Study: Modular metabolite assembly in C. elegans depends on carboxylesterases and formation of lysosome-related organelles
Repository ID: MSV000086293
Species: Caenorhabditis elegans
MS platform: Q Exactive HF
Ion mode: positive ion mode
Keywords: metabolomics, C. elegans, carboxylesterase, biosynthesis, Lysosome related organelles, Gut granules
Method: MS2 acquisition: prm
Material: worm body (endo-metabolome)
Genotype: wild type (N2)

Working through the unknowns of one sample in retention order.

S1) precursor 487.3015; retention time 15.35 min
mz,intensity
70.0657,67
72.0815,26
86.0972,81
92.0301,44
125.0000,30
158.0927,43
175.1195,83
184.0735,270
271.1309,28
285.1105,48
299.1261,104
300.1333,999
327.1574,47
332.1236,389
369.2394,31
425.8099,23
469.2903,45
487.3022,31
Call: Low-mass fragments fit 86.0972 C5H12N+, 70.0657 C4H8N+.

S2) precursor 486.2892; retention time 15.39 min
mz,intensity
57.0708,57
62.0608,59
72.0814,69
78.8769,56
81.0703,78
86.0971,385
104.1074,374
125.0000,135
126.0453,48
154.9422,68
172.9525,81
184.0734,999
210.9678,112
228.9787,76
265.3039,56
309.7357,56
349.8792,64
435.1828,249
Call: Low-mass fragments fit 104.1074 C5H14NO+, 86.0971 C5H12N+, 81.0703 C6H9+, 72.0814 C4H10N+, 62.0608 C2H8NO+. Possible markers: 104.1074 (choline).

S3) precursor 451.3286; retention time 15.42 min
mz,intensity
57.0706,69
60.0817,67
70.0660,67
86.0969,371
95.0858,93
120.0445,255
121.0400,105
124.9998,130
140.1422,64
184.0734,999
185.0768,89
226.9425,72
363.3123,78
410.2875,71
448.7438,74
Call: Low-mass fragments fit 95.0858 C7H11+, 86.0969 C5H12N+, 57.0706 C4H9+.

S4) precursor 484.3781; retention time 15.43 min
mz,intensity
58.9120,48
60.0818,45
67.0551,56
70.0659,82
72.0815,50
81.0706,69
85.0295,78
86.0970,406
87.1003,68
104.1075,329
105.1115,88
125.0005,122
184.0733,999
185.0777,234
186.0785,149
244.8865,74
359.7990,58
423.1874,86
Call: Low-mass fragments fit 104.1075 C5H14NO+, 86.0970 C5H12N+, 81.0706 C6H9+, 72.0815 C4H10N+, 70.0659 C4H8N+. Possible markers: 104.1075 (choline).

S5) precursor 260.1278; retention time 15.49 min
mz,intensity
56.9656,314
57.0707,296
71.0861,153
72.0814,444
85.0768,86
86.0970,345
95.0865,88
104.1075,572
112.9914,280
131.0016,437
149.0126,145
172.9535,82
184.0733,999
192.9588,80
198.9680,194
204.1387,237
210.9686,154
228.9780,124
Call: Low-mass fragments fit 104.1075 C5H14NO+, 86.0970 C5H12N+, 85.0768 C4H9N2+, 72.0814 C4H10N+, 71.0861 C5H11+. Possible markers: 104.1075 (choline).

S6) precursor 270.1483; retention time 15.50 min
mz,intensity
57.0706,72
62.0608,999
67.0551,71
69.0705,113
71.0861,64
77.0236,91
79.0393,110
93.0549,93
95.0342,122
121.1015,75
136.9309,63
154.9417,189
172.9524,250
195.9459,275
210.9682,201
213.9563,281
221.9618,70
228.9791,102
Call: Ranked ion formulas (unconfirmed): C17H20NO2+ (32% of fragment height). Low-mass fragments fit 121.1015 C9H13+, 93.0549 C3H9O3+, 79.0393 C2H7O3+, 77.0236 C2H5O3+, 71.0861 C5H11+, 69.0705 C5H9+, 62.0608 C2H8NO+, 57.0706 C4H9+.

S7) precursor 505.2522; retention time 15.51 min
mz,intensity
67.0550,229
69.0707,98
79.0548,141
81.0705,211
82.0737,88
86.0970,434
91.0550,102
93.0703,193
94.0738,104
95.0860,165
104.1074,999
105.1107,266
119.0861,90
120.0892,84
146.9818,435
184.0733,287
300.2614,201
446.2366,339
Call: Low-mass fragments fit 119.0861 C9H11+, 104.1074 C5H14NO+, 95.0860 C7H11+, 93.0703 C7H9+, 91.0550 C7H7+, 86.0970 C5H12N+, 81.0705 C6H9+, 79.0548 C6H7+, 69.0707 C5H9+, 67.0550 C5H7+. Possible markers: 104.1074 (choline).

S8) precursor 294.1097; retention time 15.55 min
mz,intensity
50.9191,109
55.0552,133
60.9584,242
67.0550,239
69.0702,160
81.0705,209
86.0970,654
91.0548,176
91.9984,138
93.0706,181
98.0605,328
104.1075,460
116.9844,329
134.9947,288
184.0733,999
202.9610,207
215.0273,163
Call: Ranked ion formulas (unconfirmed): C11H21NO6P+ (64% of fragment height). The first would be C11H20NO6P as [M+H]+. If C11H21NO6P+: assigned ions: 104.1075 C5H14NO+, 98.0605 C5H8NO+, 93.0706 C7H9+, 91.0548 C7H7+, 86.0970 C5H12N+, 81.0705 C6H9+, 69.0702 C5H9+, 67.0550 C5H7+, 55.0552 C4H7+.
